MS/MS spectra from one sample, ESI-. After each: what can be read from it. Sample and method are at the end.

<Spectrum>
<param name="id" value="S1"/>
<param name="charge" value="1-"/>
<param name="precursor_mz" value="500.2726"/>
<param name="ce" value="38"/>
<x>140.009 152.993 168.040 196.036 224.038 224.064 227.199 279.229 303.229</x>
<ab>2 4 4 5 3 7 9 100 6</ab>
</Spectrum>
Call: Tentatively the lipid LPE 18:1 (C23H46NO7P, [M+Na-2H]-). This ion alone may not settle the call. Retention 8.6 min.
Peak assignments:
  152.993 CH7NaO5P-
  224.064 C5H16NNaO5P-
  227.199 C14H27O2-

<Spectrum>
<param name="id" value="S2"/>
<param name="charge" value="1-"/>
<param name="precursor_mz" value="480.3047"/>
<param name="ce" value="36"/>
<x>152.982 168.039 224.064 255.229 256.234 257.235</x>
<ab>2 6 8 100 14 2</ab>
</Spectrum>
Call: Best ion formula, uncertain: C23H47NO7P-. A better scan would help confirm this. Much of the strong signal is not assigned to this ion. Retention 8.7 min.

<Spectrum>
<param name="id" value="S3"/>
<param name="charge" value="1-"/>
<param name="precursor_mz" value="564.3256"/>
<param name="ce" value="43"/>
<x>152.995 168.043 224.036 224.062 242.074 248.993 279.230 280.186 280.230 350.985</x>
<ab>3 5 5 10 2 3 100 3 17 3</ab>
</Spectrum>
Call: Tentatively the lipid LPC 18:2 (C26H50NO7P, [M+HCOO]-). Retention 8.7 min.
Peak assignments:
  168.043 C11H6NO-
  279.230 C18H31O2-

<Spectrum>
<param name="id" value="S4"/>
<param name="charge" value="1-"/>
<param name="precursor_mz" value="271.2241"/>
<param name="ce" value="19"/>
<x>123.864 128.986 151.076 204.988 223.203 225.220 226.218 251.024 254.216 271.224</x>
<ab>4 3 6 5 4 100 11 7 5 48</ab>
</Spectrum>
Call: Composition C16H31O3-; not identified further. A better scan would help confirm this. Retention 8.7 min.
Peak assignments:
  225.220 C15H29O- (loss of CH2O2)
  271.224 C16H31O3- precursor

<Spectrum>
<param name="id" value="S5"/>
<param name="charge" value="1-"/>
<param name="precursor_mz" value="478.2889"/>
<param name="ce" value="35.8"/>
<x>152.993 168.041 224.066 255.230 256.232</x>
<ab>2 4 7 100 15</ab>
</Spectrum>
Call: Tentatively the lipid LPE 18:1 (C23H46NO7P, [M-H]-). Retention 8.8 min.
Peak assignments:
  224.066 C7H15NO5P-
  255.230 C16H31O2-

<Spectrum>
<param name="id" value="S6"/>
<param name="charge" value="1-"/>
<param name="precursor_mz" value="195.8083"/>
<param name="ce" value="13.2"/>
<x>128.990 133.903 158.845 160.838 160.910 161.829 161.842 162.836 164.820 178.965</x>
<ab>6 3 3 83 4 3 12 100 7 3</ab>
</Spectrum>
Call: Reads as inorganic or metal-containing ion. Retention 8.8 min.

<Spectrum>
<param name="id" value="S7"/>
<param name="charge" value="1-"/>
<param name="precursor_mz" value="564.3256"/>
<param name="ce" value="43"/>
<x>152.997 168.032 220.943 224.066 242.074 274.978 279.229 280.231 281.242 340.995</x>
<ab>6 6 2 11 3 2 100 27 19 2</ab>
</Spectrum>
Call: Best ion formula, uncertain: C27H51NO9P-. Much of the strong signal is not assigned to this ion. Retention 8.9 min.

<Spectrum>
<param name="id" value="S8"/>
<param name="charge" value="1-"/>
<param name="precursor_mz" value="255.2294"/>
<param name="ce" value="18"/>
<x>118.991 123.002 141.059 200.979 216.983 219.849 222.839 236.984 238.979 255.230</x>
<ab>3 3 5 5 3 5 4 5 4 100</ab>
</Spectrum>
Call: Best ion formula, uncertain: C16H31O2-. A better scan would help confirm this. Retention 8.9 min.

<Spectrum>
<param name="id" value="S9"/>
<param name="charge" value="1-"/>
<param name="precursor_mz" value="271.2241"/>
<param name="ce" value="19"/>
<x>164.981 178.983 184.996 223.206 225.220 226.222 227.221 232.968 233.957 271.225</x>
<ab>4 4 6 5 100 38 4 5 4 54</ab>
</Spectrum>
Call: Composition C16H31O3-; not identified further. A better scan would help confirm this. Retention 8.9 min.
Peak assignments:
  223.206 C15H27O- (loss of CH4O2)
  225.220 C15H29O- (loss of CH2O2)
  271.225 C16H31O3- precursor

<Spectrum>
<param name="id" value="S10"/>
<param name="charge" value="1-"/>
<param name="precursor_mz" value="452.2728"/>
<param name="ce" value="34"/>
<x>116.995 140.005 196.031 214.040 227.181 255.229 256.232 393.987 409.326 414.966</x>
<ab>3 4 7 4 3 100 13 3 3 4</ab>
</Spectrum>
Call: Composition C21H43NO7P-; not identified further. A better scan would help confirm this. Retention 8.9 min.

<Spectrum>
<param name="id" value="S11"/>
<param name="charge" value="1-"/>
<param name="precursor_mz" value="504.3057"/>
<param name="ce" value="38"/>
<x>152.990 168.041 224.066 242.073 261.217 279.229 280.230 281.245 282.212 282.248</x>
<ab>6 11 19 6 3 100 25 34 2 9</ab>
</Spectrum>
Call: Best ion formula, uncertain: C25H47NO7P-. This ion alone may not settle the call. Retention 8.9 min.

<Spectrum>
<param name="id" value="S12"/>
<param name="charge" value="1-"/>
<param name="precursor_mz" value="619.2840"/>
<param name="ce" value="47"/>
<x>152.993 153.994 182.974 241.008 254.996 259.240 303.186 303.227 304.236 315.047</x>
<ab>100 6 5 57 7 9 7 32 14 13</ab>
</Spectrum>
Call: Composition C29H48O12P-; not identified further. Much of the strong signal is not assigned to this ion. Retention 8.9 min.

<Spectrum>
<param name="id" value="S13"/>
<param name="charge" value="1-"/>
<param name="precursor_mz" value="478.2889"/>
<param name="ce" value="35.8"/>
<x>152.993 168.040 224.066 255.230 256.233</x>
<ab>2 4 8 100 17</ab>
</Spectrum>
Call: Tentatively the lipid LPE 18:1 (C23H46NO7P, [M-H]-). Retention 8.9 min.
Peak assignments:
  224.066 C7H15NO5P-
  255.230 C16H31O2-

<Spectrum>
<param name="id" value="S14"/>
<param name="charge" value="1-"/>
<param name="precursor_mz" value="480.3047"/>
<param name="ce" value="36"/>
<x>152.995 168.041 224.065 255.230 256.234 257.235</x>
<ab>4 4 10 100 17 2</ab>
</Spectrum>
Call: Ion C23H47NO7P-, likely [M-H]- of C23H48NO7P; structure open. Retention 9.0 min.
Peak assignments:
  168.041 C4H11NO4P-
  255.230 C16H31O2-
Candidates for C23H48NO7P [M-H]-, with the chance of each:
  CCCCCCCCCCCCCCCC(=O)OCC(O)COP(=O)(O)OCCN(C)C, p=30%
  something else, p=70%

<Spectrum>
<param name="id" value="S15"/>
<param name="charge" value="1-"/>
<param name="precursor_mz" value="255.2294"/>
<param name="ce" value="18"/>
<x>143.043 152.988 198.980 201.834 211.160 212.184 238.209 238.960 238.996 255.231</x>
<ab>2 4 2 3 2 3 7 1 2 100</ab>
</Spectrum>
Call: Best ion formula, uncertain: C16H31O2-. May be an in-source fragment. Retention 9.0 min.

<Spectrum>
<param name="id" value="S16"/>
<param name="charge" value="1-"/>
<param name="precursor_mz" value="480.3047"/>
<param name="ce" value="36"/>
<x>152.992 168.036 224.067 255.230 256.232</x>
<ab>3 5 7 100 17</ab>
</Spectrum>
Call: Ion C23H47NO7P-, likely [M-H]- of C23H48NO7P; structure open. Retention 9.2 min.
Peak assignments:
  224.067 C7H15NO5P-
  255.230 C16H31O2-
Candidates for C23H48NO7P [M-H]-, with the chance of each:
  CCCCCCCCCCCCCCCC(=O)OCC(O)COP(=O)(O)OCCN(C)C, p=30%
  something else, p=70%

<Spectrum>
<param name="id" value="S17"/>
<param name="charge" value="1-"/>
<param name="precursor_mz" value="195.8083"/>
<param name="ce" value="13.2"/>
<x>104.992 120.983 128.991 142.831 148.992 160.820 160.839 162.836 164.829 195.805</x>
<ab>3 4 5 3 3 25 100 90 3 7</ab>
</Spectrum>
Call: Reads as inorganic or metal-containing ion. Retention 9.2 min.

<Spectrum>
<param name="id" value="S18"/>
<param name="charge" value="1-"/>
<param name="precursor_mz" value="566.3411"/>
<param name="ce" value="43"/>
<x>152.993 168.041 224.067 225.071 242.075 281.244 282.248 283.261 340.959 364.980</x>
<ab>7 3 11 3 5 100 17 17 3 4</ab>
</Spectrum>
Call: Best ion formula, uncertain: C27H53NO9P-. A better scan would help confirm this. Much of the strong signal is not assigned to this ion. Retention 9.3 min.

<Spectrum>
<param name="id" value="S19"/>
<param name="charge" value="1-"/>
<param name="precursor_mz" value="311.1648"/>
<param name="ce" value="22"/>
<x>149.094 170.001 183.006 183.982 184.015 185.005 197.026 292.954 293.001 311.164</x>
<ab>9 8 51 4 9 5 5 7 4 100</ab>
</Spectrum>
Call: Composition C17H27O3S-; not identified further. A better scan would help confirm this. Retention 9.3 min.

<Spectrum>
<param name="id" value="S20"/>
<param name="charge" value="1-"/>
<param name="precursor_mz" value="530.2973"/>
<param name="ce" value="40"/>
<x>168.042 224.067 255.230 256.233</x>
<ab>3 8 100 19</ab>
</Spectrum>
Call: Ion C24H50ClNO7P-, likely [M+Cl]- of C24H50NO7P; structure open. This ion alone may not settle the call. Retention 9.3 min.
Peak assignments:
  255.230 C16H31O2-

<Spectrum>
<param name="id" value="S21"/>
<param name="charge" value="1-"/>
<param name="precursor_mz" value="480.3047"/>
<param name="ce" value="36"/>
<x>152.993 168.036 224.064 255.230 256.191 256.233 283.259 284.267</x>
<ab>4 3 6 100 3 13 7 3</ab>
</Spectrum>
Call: Ion C23H47NO7P-, likely [M-H]- of C23H48NO7P; structure open. Retention 9.3 min.
Peak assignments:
  255.230 C16H31O2-
Candidates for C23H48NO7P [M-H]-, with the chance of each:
  CCCCCCCCCCCCCCCC(=O)OCC(O)COP(=O)(O)OCCN(C)C, p=26%
  CCCCCCCCCCCCCCCC(=O)OC(COCC)COP(=O)(O)OCCN, p=5%
  something else, p=69%

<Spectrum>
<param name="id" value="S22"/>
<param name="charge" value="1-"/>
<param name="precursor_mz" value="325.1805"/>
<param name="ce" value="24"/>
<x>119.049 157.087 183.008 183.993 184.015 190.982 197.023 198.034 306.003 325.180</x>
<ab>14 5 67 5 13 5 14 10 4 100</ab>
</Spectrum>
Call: Composition C18H29O3S-; not identified further. A better scan would help confirm this. Retention 9.4 min.

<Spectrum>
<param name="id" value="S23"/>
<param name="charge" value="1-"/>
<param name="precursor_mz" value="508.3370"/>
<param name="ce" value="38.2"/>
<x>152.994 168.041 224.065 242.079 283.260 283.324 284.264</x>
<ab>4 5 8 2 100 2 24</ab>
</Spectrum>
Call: Composition C25H51NO7P-; not identified further. This ion alone may not settle the call. Retention 9.5 min.

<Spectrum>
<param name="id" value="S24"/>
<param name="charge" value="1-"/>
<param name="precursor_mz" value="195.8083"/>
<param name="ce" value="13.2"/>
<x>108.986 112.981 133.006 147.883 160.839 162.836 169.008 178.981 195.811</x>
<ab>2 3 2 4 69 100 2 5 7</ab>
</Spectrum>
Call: Reads as inorganic or metal-containing ion. Retention 9.6 min.

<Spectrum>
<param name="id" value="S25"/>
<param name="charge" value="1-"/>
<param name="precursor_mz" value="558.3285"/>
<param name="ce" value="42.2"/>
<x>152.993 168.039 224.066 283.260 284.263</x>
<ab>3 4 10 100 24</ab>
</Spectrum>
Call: Ranked ion formulas (unconfirmed): C34H44N3O4- (score 0.10, explains 71%). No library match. Retention 9.6 min.

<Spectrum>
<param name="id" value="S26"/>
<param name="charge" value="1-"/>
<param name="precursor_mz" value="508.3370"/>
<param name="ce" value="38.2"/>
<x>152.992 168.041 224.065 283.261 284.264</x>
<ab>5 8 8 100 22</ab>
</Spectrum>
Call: Tentatively CCCCCCCCCCCCCCCCCC(=O)OCC(O)COP(=O)(O)OCCN(C)C or a related isomer (C25H52NO7P, [M-H]-). Likely class: Glycerophospholipids. Retention 9.6 min.
Peak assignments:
  283.261 C18H35O2-
Candidates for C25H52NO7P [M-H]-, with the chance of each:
  CCCCCCCCCCCCCCCCCC(=O)OCC(O)COP(=O)(O)OCCN(C)C, p=30%
  something else, p=70%

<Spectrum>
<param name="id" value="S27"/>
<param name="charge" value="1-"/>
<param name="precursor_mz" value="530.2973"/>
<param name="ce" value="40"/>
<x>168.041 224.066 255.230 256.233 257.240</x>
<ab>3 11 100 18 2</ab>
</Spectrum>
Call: Ranked ion formulas (unconfirmed): C23H50NO8P2- (score 0.33, explains 80%); C24H50ClNO7P- (score 0.11, explains 75%). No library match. Retention 9.6 min.

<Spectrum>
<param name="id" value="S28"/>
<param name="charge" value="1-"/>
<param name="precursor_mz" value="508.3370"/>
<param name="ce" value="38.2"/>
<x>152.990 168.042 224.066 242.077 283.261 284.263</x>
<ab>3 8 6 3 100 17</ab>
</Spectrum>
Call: Tentatively CCCCCCCCCCCCCCCCCC(=O)OCC(O)COP(=O)(O)OCCN(C)C or a related isomer (C25H52NO7P, [M-H]-). Retention 9.8 min.
Peak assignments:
  168.042 C4H11NO4P-
  283.261 C18H35O2-
Candidates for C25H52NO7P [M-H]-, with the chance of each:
  CCCCCCCCCCCCCCCCCC(=O)OCC(O)COP(=O)(O)OCCN(C)C, p=30%
  something else, p=70%

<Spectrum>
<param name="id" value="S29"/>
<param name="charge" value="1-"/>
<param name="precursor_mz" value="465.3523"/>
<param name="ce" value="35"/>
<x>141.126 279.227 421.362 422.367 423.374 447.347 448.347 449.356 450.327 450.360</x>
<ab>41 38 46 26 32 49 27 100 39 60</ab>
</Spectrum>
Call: Best ion formula, uncertain: C28H49O5-. A better scan would help confirm this. Much of the strong signal is not assigned to this ion. Retention 9.8 min.

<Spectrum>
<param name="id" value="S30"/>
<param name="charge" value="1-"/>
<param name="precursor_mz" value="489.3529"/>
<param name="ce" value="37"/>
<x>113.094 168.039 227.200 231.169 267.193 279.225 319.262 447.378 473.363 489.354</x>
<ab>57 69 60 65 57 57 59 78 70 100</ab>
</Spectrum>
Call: Composition C30H49O5-; not identified further. A better scan would help confirm this. Much of the strong signal is not assigned to this ion. Retention 9.9 min.

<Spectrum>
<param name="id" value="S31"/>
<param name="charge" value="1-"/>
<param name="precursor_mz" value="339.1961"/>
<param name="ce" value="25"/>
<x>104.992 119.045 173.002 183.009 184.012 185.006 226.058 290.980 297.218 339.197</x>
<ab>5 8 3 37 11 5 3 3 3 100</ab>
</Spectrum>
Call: Best ion formula, uncertain: C19H31O3S-. Retention 9.9 min.

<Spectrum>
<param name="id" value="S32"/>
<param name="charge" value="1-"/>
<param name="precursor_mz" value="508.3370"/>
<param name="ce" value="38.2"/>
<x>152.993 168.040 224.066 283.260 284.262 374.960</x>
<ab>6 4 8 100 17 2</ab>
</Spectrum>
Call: Best ion formula, uncertain: C25H51NO7P-. This ion alone may not settle the call. Retention 9.9 min.
Peak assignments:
  224.066 C7H15NO5P-
  283.260 C18H35O2-

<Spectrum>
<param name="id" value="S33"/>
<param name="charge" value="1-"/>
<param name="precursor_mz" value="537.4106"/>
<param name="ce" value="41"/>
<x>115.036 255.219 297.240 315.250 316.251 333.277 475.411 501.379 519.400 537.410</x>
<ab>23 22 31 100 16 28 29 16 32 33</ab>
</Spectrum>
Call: Best ion formula, uncertain: C32H57O6-. A better scan would help confirm this. Retention 9.9 min.
Peak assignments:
  297.240 C18H33O3-
  315.250 C18H35O4-
  333.277 C22H37O2-
  475.411 C31H55O3- (loss of CH2O3)
  519.400 C32H55O5- (loss of H2O)
  537.410 C32H57O6- precursor

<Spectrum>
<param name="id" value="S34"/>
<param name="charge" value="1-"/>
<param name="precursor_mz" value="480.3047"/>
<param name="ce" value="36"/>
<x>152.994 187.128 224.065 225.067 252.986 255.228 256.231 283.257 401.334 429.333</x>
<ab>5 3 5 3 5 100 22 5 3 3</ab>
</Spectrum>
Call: Best ion formula, uncertain: C23H47NO7P-. Much of the strong signal is not assigned to this ion. Retention 9.9 min.

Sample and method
Source: Homo sapiens
Instrument: Agilent 6550 QTOF
This injection: material: follicular fluid; method: RPLC negative mode; sample source: Follicular fluid; fertility status: Control
Project: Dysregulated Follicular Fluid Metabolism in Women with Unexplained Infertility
